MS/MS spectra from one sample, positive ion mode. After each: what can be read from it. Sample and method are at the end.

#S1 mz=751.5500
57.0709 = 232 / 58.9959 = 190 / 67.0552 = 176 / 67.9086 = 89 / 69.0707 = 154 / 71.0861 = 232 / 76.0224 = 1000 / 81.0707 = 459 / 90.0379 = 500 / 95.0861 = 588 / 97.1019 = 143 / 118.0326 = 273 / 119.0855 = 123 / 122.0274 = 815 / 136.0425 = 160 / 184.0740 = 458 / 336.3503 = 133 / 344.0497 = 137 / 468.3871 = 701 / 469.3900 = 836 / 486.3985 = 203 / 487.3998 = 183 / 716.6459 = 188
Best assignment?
By mass alone: 119.0855 C9H11+, 97.1019 C7H13+, 95.0861 C7H11+, 81.0707 C6H9+, 71.0861 C5H11+, 69.0707 C5H9+, 67.0552 C5H7+. Elutes at 21.6 min.

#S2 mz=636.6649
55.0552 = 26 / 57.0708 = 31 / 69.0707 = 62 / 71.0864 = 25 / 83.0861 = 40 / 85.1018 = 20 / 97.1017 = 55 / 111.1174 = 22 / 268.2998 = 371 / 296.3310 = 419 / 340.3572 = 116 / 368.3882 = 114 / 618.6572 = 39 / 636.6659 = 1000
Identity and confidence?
The ion is C42H86NO2+. Elutes at 21.6 min.

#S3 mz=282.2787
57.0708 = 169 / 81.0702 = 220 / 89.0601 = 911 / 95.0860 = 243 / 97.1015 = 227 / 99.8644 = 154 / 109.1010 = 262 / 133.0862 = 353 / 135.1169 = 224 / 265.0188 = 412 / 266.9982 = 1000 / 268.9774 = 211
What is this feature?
Tentative composition C18H36NO+. May be an in-source fragment. Much of the strong signal is not assigned to this ion. Elutes at 21.7 min.

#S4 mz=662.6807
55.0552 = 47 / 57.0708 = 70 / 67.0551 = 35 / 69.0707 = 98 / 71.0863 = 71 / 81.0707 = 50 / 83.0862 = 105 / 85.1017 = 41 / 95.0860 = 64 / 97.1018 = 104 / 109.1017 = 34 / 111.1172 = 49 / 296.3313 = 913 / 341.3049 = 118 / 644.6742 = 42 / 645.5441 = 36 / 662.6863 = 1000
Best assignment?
Tentative composition C44H88NO2+. Elutes at 21.6 min.
Peak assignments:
- 662.6863 C44H88NO2+ precursor
- 644.6742 C44H86NO+
- 296.3313 C20H42N+
- 111.1172 C8H15+
- 97.1018 C7H13+
- 95.0860 C7H11+
- 85.1017 C6H13+
- 83.0862 C6H11+
- 81.0707 C6H9+
- 71.0863 C5H11+
- 69.0707 C5H9+
- 57.0708 C4H9+
- 55.0552 C4H7+

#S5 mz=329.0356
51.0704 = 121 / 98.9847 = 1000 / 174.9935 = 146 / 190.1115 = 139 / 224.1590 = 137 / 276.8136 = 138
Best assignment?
Candidate ion formulas, none certain: C13H14ClN2O4S+ (score 0.23, explains 62%). Elutes at 21.6 min.

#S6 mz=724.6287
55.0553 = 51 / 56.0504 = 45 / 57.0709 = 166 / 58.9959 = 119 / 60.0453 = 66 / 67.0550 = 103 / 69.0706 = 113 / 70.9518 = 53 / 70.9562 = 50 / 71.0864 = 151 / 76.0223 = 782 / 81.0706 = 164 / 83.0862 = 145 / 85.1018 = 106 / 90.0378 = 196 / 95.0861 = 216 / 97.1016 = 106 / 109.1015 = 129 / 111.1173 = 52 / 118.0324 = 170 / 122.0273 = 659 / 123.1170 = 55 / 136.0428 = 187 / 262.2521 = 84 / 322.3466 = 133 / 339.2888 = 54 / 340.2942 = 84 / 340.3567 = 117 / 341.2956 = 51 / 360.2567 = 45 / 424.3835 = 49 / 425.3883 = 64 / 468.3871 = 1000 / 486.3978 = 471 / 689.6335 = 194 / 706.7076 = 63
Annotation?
By mass alone: 123.1170 C9H15+, 111.1173 C8H15+, 109.1015 C8H13+, 97.1016 C7H13+, 95.0861 C7H11+, 85.1018 C6H13+, 83.0862 C6H11+, 81.0706 C6H9+, 71.0864 C5H11+, 69.0706 C5H9+, 67.0550 C5H7+, 60.0453 C2H6NO+. Elutes at 21.6 min.

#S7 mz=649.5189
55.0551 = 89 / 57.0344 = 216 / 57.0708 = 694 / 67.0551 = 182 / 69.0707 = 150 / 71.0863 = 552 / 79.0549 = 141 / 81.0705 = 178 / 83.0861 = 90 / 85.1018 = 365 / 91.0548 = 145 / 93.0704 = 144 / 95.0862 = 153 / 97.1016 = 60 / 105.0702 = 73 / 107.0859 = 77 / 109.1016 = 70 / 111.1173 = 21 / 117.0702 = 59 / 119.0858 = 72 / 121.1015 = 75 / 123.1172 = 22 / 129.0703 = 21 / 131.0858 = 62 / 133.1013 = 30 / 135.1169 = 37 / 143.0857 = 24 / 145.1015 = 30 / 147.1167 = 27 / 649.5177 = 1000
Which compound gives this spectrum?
Candidate ion formulas, none certain: C43H69O4+ (score 0.78, explains 100%). Top candidate: [M+H]+ of C43H68O4. Assuming C43H69O4+: peaks explained: 145.1015 C11H13+, 135.1169 C10H15+, 133.1013 C10H13+, 131.0858 C10H11+, 121.1015 C9H13+, 119.0858 C9H11+, 117.0702 C9H9+, 109.1016 C8H13+, 107.0859 C8H11+, 105.0702 C8H9+, 97.1016 C7H13+, 95.0862 C7H11+, 93.0704 C7H9+, 91.0548 C7H7+, 85.1018 C6H13+, 83.0861 C6H11+, 81.0705 C6H9+, 79.0549 C6H7+, 71.0863 C5H11+, 69.0707 C5H9+, 67.0551 C5H7+, 57.0708 C4H9+, 57.0344 C3H5O+, 55.0551 C4H7+. Elutes at 21.6 min.

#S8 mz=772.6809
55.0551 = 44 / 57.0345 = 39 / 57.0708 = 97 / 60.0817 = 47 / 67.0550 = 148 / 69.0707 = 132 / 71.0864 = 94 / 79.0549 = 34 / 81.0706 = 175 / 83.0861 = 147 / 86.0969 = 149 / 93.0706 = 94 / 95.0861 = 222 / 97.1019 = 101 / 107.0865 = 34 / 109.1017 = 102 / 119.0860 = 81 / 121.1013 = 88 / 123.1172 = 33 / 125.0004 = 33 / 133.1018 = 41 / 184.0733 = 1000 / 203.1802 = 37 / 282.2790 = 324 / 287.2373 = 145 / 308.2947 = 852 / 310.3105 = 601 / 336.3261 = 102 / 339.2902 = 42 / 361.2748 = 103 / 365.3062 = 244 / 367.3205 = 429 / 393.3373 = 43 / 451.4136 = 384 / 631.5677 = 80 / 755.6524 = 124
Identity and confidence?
By mass alone: 121.1013 C9H13+, 119.0860 C9H11+, 109.1017 C8H13+, 97.1019 C7H13+, 95.0861 C7H11+, 93.0706 C7H9+, 86.0969 C5H12N+, 83.0861 C6H11+, 81.0706 C6H9+, 71.0864 C5H11+, 69.0707 C5H9+, 67.0550 C5H7+. Elutes at 21.5 min.

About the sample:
Sample origin: Mus musculus
Instrument: Q Exactive
Study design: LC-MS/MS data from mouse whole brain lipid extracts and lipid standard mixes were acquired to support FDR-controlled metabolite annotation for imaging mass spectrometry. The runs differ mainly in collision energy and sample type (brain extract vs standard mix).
Genotype: wild type
Extract: chloroform lipid extract, 3x diluted
Material: whole brain
Method: reverse phase LC, Q Exactive, positive mode
Title: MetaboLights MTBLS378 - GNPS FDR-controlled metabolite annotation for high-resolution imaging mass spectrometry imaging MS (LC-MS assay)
Tags: GNPS Metabolomics MetaboLights
